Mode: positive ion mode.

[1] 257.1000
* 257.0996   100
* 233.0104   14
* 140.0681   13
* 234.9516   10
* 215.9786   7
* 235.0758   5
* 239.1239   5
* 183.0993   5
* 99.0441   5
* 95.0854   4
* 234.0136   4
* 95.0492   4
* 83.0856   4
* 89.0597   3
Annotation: Best ion formula, uncertain: C10H18NaO6+. Another ion of the same compound would help confirm this. Elutes at 1.9 min.

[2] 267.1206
* 267.1208   100 precursor
* 89.0596   27 C4H9O2+
* 73.0284   20 C3H5O2+
* 203.0586   20
* 221.0688   14
* 209.1167   13 C12H17O3+
* 133.0860   12 C6H13O3+
* 99.0440   12 C5H7O2+
* 249.1099   9 C12H18NaO4+
* 249.1504   8
* 244.8850   7
* 125.0596   7 C7H9O2+
* 109.0647   7 C7H9O+
* 123.0802   6 C8H11O+
Annotation: C12H20NaO5+; most likely C12H20O5 as [M+Na]+. No structure assigned. A better scan would help confirm this. (p = 0.71). Elutes at 1.9 min.

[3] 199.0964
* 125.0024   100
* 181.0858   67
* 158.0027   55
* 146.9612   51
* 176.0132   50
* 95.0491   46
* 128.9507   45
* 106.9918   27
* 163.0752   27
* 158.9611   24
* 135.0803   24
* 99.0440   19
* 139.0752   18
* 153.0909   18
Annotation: C10H15O4+; most likely C10H14O4 as [M+H]+. No structure assigned. Much of the strong signal is not assigned to this ion. Elutes at 1.9 min.

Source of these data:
Mass spectrometer: Q Exactive
Preparation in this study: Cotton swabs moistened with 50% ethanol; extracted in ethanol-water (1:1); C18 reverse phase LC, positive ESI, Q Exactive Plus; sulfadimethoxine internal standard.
Sample metadata: method: C18 positive ESI Q Exactive Plus; run type: pooled QC
Study: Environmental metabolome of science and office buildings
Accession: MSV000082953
